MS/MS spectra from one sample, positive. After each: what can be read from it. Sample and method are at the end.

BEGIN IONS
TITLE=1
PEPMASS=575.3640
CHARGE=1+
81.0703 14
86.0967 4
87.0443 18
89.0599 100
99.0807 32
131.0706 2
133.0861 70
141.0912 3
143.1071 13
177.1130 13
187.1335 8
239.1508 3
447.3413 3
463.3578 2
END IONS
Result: By mass alone: 143.1071 C8H15O2+, 133.0861 C6H13O3+, 99.0807 C6H11O+, 89.0599 C4H9O2+, 87.0443 C4H7O2+, 81.0703 C6H9+. It comes off at 5.4 min.

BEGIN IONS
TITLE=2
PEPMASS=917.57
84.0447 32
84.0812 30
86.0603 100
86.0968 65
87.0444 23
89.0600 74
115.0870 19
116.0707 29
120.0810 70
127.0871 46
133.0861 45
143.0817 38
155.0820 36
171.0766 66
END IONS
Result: Best ion formula, uncertain: C40H86NO21+. What was isolated is the M+1 isotope of that ion. Estimated probability 0.72. It comes off at 5.4 min.

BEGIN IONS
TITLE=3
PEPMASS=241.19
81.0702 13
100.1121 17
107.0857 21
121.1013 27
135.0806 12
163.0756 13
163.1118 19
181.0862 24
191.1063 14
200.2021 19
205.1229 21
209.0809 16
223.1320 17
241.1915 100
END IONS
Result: Possibly a dimer of the ion at 121.1013. By mass alone: 121.1013 C9H13+, 107.0857 C8H11+, 100.1121 C6H14N+, 81.0702 C6H9+. It comes off at 5.4 min.

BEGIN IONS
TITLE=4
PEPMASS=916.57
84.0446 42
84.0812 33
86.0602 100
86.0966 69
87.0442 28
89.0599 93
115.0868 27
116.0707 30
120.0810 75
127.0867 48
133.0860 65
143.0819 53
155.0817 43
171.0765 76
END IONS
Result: By mass alone: 171.0765 C7H11N2O3+, 155.0817 C7H11N2O2+, 143.0819 C6H11N2O2+, 133.0860 C6H13O3+, 127.0867 C6H11N2O+, 120.0810 C8H10N+, 116.0707 C5H10NO2+, 115.0868 C5H11N2O+, 89.0599 C4H9O2+, 87.0442 C4H7O2+, 86.0966 C5H12N+, 86.0602 C4H8NO+, 84.0812 C5H10N+, 84.0446 C4H6NO+. It comes off at 5.4 min.

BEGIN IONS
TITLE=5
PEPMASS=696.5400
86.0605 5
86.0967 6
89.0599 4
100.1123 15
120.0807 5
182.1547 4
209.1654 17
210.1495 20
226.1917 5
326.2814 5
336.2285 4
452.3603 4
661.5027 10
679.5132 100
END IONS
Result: By mass alone: 120.0807 C8H10N+, 100.1123 C6H14N+, 86.0967 C5H12N+, 86.0605 C4H8NO+. It comes off at 5.4 min.

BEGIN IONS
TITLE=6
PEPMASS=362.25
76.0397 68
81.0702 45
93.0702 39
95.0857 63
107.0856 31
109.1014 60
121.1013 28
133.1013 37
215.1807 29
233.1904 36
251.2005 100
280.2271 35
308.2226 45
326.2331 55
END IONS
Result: By mass alone: 133.1013 C10H13+, 121.1013 C9H13+, 109.1014 C8H13+, 107.0856 C8H11+, 95.0857 C7H11+, 93.0702 C7H9+, 81.0702 C6H9+, 76.0397 C2H6NO2+. It comes off at 5.4 min.

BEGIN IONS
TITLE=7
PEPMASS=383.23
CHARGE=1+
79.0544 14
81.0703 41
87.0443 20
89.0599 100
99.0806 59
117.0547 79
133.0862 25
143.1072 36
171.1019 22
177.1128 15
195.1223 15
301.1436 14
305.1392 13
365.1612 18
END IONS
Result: By mass alone: 171.1019 C9H15O3+, 143.1072 C8H15O2+, 133.0862 C6H13O3+, 117.0547 C5H9O3+, 99.0806 C6H11O+, 89.0599 C4H9O2+, 87.0443 C4H7O2+, 81.0703 C6H9+, 79.0544 C6H7+. It comes off at 5.4 min.

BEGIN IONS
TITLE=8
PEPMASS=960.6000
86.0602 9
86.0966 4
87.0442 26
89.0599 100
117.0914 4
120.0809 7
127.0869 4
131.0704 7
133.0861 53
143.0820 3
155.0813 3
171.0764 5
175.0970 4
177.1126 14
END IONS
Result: By mass alone: 171.0764 C7H11N2O3+, 133.0861 C6H13O3+, 131.0704 C6H11O3+, 120.0809 C8H10N+, 89.0599 C4H9O2+, 87.0442 C4H7O2+, 86.0602 C4H8NO+. It comes off at 5.5 min.

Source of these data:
Source given for the study: environmental samples
MS platform: Q Exactive
Setting: coral reef, Moorea
Extract: solid-phase extraction (PPL)
Material: reef seawater dissolved organic matter (PPL extract)
Title: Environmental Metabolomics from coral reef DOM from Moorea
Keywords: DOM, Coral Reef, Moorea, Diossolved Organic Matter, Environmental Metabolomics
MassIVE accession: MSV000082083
